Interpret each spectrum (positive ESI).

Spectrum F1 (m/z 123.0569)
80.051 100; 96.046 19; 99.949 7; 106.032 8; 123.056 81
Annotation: Precursor loses HCN to 96.046, HNCO to 80.051. It comes off at 380 s.

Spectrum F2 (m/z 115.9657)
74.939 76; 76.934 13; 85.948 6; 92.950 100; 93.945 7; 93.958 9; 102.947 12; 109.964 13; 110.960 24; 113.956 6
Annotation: Reads as inorganic or metal-containing ion. (p = 0.80). It comes off at 381 s.

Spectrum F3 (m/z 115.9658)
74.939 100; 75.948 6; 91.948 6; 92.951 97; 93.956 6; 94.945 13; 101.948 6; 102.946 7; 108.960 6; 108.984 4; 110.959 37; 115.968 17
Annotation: Reads as inorganic or metal-containing ion. (p = 0.80). It comes off at 382 s.

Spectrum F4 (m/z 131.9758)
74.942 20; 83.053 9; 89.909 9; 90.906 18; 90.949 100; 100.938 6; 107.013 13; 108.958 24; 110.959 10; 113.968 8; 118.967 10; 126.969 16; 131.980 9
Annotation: Reads as inorganic or metal-containing ion. (p = 0.80). It comes off at 383 s.

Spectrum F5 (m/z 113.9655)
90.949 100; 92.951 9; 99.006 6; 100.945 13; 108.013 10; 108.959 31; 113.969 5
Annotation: Likely iron adduct ion: FeC2H4NO+. (p = 0.96). It comes off at 384 s.

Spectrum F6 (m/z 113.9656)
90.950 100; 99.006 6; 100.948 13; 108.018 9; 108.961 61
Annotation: Likely iron adduct ion: FeC2H4NO+. (p = 0.96). It comes off at 385 s.

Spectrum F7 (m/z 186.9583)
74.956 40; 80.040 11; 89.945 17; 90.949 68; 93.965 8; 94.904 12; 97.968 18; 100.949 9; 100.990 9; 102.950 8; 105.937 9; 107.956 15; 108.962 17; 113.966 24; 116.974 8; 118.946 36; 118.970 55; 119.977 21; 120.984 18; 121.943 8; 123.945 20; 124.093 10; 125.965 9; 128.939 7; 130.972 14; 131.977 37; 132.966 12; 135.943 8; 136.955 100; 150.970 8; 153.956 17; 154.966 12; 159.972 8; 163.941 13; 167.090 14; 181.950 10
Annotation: Reads as inorganic or metal-containing ion. This scan alone may not settle the call. (p = 0.78). It comes off at 389 s.

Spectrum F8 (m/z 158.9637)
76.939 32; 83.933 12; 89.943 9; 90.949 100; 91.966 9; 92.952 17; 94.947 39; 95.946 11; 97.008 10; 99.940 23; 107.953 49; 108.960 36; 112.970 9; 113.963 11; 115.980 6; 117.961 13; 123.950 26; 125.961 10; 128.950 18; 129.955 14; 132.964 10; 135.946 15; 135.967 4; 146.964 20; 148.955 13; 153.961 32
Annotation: Reads as inorganic or metal-containing ion. This scan alone may not settle the call. (p = 0.78). It comes off at 389 s.

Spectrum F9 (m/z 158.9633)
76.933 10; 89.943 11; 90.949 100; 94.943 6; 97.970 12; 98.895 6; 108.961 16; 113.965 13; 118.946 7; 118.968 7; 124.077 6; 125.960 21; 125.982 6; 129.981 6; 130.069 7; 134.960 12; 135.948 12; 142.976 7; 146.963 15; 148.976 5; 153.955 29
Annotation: Reads as inorganic or metal-containing ion. This scan alone may not settle the call. (p = 0.78). It comes off at 390 s.

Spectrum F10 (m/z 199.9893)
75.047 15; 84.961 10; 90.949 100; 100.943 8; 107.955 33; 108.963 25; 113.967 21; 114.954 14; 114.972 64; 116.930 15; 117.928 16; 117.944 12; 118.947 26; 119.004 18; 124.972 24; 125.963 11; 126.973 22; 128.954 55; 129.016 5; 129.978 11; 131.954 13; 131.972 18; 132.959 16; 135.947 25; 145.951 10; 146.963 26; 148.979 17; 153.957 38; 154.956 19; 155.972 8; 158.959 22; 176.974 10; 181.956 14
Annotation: Reads as inorganic or metal-containing ion. (p = 0.80). It comes off at 390 s.

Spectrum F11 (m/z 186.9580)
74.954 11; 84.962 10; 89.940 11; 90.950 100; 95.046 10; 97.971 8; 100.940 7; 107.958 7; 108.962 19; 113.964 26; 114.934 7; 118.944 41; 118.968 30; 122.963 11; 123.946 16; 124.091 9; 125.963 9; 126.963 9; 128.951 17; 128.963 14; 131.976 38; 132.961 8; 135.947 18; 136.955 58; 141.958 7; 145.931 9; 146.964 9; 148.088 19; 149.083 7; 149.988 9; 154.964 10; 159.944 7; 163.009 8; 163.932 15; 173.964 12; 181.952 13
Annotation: Reads as inorganic or metal-containing ion. (p = 0.80). It comes off at 391 s.

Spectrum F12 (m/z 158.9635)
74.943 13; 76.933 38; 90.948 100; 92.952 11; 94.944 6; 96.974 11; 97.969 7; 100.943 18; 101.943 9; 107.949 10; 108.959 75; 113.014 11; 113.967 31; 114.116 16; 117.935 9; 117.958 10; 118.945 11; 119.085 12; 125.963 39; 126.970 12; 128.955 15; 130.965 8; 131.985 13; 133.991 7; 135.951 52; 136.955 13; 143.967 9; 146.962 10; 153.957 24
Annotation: Reads as inorganic or metal-containing ion. (p = 0.80). It comes off at 391 s.

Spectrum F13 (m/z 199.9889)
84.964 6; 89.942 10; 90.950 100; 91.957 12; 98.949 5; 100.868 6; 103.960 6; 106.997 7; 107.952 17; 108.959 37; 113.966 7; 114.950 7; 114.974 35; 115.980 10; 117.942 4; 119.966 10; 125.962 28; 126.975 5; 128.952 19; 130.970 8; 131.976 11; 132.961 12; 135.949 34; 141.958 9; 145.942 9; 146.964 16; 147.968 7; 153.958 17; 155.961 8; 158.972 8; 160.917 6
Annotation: Reads as inorganic or metal-containing ion. (p = 0.80). It comes off at 392 s.

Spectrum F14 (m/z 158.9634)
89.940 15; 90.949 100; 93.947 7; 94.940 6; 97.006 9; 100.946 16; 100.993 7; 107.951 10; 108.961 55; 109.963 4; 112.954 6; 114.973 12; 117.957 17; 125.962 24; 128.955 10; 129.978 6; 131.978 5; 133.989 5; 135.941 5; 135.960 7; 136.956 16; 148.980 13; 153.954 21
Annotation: Reads as inorganic or metal-containing ion. (p = 0.80). It comes off at 392 s.

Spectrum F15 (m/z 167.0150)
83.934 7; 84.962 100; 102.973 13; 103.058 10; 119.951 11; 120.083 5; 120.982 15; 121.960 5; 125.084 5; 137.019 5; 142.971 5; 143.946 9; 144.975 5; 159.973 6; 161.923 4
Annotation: Reads as inorganic or metal-containing ion. (p = 0.80). It comes off at 393 s.

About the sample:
Mass spectrometer: maXis
Run type: blank
Dataset: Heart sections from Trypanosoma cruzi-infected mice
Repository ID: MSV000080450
